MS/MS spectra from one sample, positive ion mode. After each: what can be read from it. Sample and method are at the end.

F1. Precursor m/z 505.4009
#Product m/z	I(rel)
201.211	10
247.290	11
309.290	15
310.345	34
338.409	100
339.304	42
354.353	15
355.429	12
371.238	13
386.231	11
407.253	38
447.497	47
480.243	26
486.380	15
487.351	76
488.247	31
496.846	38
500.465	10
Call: Best ion formula, uncertain: C30H53N2O4+. This scan alone may not settle the call. Some main peaks are unassigned, so the spectrum may be mixed. RT 946 s.

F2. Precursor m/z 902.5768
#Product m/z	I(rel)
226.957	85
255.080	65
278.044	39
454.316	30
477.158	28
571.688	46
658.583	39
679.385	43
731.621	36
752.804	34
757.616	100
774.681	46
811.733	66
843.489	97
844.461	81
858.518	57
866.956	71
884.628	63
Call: Fragment formulas: 858.518 C44H77NO13P+, 731.621 C46H83O6+, 679.385 C33H60O12P+, 255.080 C12H16O4P+. Best ion formula, uncertain: C47H85NO13P+. RT 952 s.

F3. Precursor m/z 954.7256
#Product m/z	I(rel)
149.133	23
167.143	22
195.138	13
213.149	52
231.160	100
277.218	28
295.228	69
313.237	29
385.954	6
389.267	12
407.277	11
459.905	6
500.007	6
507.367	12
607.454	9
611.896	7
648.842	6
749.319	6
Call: Low-mass fragments fit 167.143 C11H19O+, 149.133 C11H17+. RT 954 s.

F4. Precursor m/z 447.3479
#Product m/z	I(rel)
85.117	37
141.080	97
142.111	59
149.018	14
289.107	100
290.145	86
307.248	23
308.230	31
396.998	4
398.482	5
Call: Best ion formula, uncertain: C28H47O4+. Some main peaks are unassigned, so the spectrum may be mixed. RT 958 s.

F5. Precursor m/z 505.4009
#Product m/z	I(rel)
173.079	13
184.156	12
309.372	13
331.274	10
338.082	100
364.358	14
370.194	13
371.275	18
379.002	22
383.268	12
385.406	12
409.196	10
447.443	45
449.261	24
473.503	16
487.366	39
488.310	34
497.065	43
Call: Best ion formula, uncertain: C30H53N2O4+. This scan alone may not settle the call. Some main peaks are unassigned, so the spectrum may be mixed. RT 968 s.

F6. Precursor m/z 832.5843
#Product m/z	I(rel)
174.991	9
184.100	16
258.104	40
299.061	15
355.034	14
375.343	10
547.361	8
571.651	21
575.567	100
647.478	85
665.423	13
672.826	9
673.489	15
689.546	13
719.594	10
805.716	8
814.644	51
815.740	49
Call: Fragment formulas: 689.546 C37H79NaO7P+, 647.478 C37H69NaO5P+. Best ion formula, uncertain: C46H84NNaO8P+. RT 968 s.

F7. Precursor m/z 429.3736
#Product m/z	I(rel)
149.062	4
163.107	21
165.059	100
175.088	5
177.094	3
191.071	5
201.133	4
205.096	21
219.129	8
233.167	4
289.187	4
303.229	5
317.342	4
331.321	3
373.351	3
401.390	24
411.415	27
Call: Ion formula C29H49O2+; adduct and structure open. This scan alone may not settle the call. Some main peaks are unassigned, so the spectrum may be mixed. RT 976 s.

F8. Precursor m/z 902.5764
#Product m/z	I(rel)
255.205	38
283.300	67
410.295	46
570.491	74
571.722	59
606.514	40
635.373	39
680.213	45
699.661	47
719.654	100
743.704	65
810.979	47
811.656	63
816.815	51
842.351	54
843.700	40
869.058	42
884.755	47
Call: Fragment formulas: 570.491 C37H64NO3+, 283.300 C19H39O+. Best ion formula, uncertain: C47H85NO13P+. Some main peaks are unassigned, so the spectrum may be mixed. RT 982 s.

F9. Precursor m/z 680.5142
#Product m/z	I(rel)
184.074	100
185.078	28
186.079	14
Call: Best ion formula, uncertain: C36H73NO8P+. The selected precursor is its M+2 isotope peak. RT 985 s.

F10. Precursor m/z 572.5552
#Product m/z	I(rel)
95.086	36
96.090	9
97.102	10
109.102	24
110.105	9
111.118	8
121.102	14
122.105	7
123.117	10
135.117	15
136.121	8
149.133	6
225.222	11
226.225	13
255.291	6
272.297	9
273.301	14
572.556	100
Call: Low-mass fragments fit 135.117 C10H15+, 109.102 C8H13+, 95.086 C7H11+. RT 992 s.

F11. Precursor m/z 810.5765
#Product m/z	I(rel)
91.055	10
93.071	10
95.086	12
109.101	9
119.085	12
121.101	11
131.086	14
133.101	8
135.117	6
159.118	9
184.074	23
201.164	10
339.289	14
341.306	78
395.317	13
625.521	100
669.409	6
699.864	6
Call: Best ion formula, uncertain: C44H81N3O8P+. This ion alone may not settle the call. RT 996 s.

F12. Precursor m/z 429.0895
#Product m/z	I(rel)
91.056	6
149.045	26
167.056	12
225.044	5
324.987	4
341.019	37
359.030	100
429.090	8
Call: Likely siloxane background ion. RT 1006 s.

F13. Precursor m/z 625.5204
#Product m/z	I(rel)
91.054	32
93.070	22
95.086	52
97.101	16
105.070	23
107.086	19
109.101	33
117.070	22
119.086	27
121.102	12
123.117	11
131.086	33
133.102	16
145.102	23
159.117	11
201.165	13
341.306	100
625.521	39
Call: Fragments: 341.306 C21H41O3+, 131.086 C10H11+, 119.086 C9H11+, 109.101 C8H13+, 95.086 C7H11+, 91.054 C7H7+. Best ion formula, uncertain: C41H69O4+. RT 1011 s.

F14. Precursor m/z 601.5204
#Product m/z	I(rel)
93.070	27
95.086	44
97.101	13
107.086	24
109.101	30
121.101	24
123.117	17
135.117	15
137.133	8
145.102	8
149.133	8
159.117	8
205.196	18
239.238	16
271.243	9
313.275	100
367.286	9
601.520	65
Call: Peaks explained: 313.275 C19H37O3+, 109.101 C8H13+, 95.086 C7H11+, 93.070 C7H9+. Best ion formula, uncertain: C39H69O4+. RT 1016 s.

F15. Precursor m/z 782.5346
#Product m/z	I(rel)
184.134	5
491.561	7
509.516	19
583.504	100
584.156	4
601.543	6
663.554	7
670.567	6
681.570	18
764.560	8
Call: Best ion formula, uncertain: C43H77NO9P+. This scan alone may not settle the call. RT 1020 s.

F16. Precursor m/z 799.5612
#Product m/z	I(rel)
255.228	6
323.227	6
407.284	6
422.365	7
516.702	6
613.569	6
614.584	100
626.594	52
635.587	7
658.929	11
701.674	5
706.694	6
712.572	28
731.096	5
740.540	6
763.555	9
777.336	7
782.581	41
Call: Best ion formula, uncertain: C43H80N2O9P+. This ion alone may not settle the call. RT 1020 s.

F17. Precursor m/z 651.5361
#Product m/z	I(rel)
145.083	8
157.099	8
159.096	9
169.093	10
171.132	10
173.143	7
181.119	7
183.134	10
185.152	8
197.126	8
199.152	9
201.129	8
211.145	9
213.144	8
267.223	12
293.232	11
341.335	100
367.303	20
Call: Ion formula C43H71O4+; adduct and structure open. This scan alone may not settle the call. Some main peaks are unassigned, so the spectrum may be mixed. RT 1025 s.

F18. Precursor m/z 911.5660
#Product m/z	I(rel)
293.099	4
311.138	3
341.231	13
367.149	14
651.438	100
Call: C49H84O13P+; most likely C49H83O13P as [M+H]+. No structure assigned. Likely class: Glycerophospholipids. This scan alone may not settle the call. RT 1026 s.

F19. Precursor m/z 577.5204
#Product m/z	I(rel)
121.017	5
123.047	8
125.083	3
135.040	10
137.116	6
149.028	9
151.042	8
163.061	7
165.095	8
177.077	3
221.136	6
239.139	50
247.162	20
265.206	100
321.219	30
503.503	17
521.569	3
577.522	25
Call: Ion formula C37H69O4+; adduct and structure open. This scan alone may not settle the call. Some main peaks are unassigned, so the spectrum may be mixed. RT 1030 s.

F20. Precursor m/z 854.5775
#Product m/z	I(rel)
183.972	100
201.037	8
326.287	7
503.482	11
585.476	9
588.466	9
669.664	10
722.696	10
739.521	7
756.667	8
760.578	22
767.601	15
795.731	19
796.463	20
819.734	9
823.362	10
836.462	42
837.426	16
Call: Peaks explained: 585.476 C34H65O7+, 183.972 C2H2NO9+. Best ion formula, uncertain: C43H85NO13P+. Some main peaks are unassigned, so the spectrum may be mixed. RT 1031 s.

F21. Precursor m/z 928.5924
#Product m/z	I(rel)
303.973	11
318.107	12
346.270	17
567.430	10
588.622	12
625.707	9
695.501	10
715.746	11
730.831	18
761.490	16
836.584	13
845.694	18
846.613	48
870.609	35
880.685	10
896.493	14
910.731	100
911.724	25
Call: Fragment formulas: 846.613 C49H84NO10+, 836.584 C47H83NO9P+, 695.501 C40H72O7P+. Best ion formula, uncertain: C49H87NO13P+. RT 1035 s.

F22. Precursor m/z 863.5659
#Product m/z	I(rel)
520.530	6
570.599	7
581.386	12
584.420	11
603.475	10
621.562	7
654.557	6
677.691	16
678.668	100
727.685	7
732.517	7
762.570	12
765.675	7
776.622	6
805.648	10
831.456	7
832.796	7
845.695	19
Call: Best ion formula, uncertain: C45H84O13P+. This ion alone may not settle the call. Some main peaks are unassigned, so the spectrum may be mixed. RT 1043 s.

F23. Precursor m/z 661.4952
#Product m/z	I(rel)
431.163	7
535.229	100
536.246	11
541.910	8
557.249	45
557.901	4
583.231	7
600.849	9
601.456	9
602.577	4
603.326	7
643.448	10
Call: Best ion formula, uncertain: C42H65N2O4+. This ion alone may not settle the call. Some main peaks are unassigned, so the spectrum may be mixed. RT 1044 s.

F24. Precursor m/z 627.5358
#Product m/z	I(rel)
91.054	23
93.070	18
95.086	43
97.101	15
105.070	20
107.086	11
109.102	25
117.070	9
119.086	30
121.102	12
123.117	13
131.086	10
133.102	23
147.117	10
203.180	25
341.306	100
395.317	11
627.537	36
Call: Fragment formulas: 341.306 C21H41O3+, 203.180 C15H23+, 119.086 C9H11+, 109.102 C8H13+, 95.086 C7H11+, 91.054 C7H7+. Best ion formula, uncertain: C41H71O4+. RT 1050 s.

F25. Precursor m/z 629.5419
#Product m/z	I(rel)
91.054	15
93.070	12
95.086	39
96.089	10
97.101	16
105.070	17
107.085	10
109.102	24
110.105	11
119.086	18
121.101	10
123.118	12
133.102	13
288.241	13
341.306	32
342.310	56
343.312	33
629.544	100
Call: Best ion formula, uncertain: C41H71O4+. The selected precursor is its M+2 isotope peak. RT 1055 s.

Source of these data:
Species: Homo sapiens
MS platform: LTQ Orbitrap Velos
Preparation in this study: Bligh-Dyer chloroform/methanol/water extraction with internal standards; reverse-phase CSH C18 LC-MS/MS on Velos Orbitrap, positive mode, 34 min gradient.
Sample metadata: treatment: mock infection; material: cells; strain: HEK293T-ACE2
Data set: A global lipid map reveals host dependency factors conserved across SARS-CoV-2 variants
